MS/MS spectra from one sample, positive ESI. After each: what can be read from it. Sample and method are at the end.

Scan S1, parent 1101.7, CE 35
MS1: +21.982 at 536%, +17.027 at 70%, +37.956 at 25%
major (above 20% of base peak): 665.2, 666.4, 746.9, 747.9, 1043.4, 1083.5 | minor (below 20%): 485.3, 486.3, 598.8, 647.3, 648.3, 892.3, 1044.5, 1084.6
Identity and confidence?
Tentative composition C60H93N8O11+. A better scan would help confirm this. Retention time: 36.9 min.

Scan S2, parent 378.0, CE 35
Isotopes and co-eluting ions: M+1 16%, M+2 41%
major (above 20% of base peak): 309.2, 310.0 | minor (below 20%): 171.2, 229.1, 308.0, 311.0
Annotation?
Reads as inorganic or metal-containing ion. A better scan would help confirm this. Retention time: 36.8 min.

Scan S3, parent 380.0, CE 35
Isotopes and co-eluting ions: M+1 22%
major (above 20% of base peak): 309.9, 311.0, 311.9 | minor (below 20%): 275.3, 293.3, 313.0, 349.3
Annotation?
Reads as inorganic or metal-containing ion. Retention time: 39.3 min.

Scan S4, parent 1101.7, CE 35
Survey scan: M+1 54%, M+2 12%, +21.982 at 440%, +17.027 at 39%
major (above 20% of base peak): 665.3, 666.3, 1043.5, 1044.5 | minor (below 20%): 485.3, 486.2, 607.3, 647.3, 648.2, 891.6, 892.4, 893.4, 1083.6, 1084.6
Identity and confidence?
Tentatively Aureobasidin A, CCC(C)C1NC(=O)C2CCCN2C(=O)C(Cc2ccccc2)N(C)C(=O)C(Cc2ccccc2)NC(=O)C(C(C)C)N(C)C(=O)C(C(C)CC)OC(=O)C(C(C)(C)O)N(C)C(=O)C(CC(C)C)NC(=O)C(C(C)C)N(C)C1=O or a related isomer (C60H92N8O11, [M+H]+). Retention time: 39.6 min.
Structure candidates for C60H92N8O11 [M+H]+, most likely first: Aureobasidin A, CCC(C)C1NC(=O)C2CCCN2C(=O)C(Cc2ccccc2)N(C)C(=O)C(Cc2ccccc2)NC(=O)C(C(C)C)N(C)C(=O)C(C(C)CC)OC(=O)C(C(C)(C)O)N(C)C(=O)C(CC(C)C)NC(=O)C(C(C)C)N(C)C1=O 56%; CCC(C)C1OC(=O)C(C(C)(C)O)N(C)C(=O)C(CC(C)C)NC(=O)C(C(C)C)N(C)C(=O)C(CC(C)C)NC(=O)C2CCCN2C(=O)C(Cc2ccccc2)N(C)C(=O)C(Cc2ccccc2)NC(=O)C(C(C)C)N(C)C1=O 3%; not listed 41%

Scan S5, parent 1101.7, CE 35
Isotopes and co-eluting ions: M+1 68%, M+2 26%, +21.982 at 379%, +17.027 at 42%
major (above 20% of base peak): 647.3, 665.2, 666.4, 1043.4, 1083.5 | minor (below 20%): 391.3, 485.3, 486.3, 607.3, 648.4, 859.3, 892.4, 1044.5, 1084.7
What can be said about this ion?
Tentatively Aureobasidin A, CCC(C)C1NC(=O)C2CCCN2C(=O)C(Cc2ccccc2)N(C)C(=O)C(Cc2ccccc2)NC(=O)C(C(C)C)N(C)C(=O)C(C(C)CC)OC(=O)C(C(C)(C)O)N(C)C(=O)C(CC(C)C)NC(=O)C(C(C)C)N(C)C1=O or a related isomer (C60H92N8O11, [M+H]+). A better scan would help confirm this. Retention time: 38.1 min.
Structure candidates for C60H92N8O11 [M+H]+, most likely first: Aureobasidin A, CCC(C)C1NC(=O)C2CCCN2C(=O)C(Cc2ccccc2)N(C)C(=O)C(Cc2ccccc2)NC(=O)C(C(C)C)N(C)C(=O)C(C(C)CC)OC(=O)C(C(C)(C)O)N(C)C(=O)C(CC(C)C)NC(=O)C(C(C)C)N(C)C1=O 52%; not listed 48%

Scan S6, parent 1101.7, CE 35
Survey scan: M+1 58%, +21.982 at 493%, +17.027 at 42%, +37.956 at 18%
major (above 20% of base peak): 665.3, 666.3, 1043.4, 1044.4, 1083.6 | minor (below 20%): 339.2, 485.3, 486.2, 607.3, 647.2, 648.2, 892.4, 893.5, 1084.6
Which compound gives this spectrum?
Tentatively Aureobasidin A, CCC(C)C1NC(=O)C2CCCN2C(=O)C(Cc2ccccc2)N(C)C(=O)C(Cc2ccccc2)NC(=O)C(C(C)C)N(C)C(=O)C(C(C)CC)OC(=O)C(C(C)(C)O)N(C)C(=O)C(CC(C)C)NC(=O)C(C(C)C)N(C)C1=O or a related isomer (C60H92N8O11, [M+H]+). A better scan would help confirm this. Retention time: 38.7 min.
Structure candidates for C60H92N8O11 [M+H]+, most likely first: Aureobasidin A, CCC(C)C1NC(=O)C2CCCN2C(=O)C(Cc2ccccc2)N(C)C(=O)C(Cc2ccccc2)NC(=O)C(C(C)C)N(C)C(=O)C(C(C)CC)OC(=O)C(C(C)(C)O)N(C)C(=O)C(CC(C)C)NC(=O)C(C(C)C)N(C)C1=O 52%; CCC(C)C1OC(=O)C(C(C)(C)O)N(C)C(=O)C(CC(C)C)NC(=O)C(C(C)C)N(C)C(=O)C(CC(C)C)NC(=O)C2CCCN2C(=O)C(Cc2ccccc2)N(C)C(=O)C(Cc2ccccc2)NC(=O)C(C(C)C)N(C)C1=O 4%; CCC(C)C1NC(=O)C2CCCN2C(=O)C(Cc2ccccc2)N(C)C(=O)C(Cc2ccccc2)NC(=O)C(C(C)C)N(C)C(=O)C(C(C)CC)OC(=O)C(C(C)CO)N(C)C(=O)C(CC(C)C)NC(=O)C(C(C)C)N(C)C1=O 3%; not listed 41%

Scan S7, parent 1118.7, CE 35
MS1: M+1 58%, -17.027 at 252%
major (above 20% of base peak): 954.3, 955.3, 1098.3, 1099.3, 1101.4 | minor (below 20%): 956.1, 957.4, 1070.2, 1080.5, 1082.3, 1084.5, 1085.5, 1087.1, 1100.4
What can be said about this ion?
Tentative composition C60H96N9O11+. This ion alone may not settle the call. Retention time: 39.7 min.

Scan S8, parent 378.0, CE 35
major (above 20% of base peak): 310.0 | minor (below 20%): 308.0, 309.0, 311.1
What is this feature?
Reads as inorganic or metal-containing ion. A better scan would help confirm this. Retention time: 36.2 min.

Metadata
Listed for the study as a whole: Arabidopsis thaliana, blank sample
MS platform: LTQ-FT (Thermo Fisher Scientific)
Sample metadata: organism: Arabidopsis thaliana; genotype: wild-type; tissue: leaf; ecotype: Col-0
Project: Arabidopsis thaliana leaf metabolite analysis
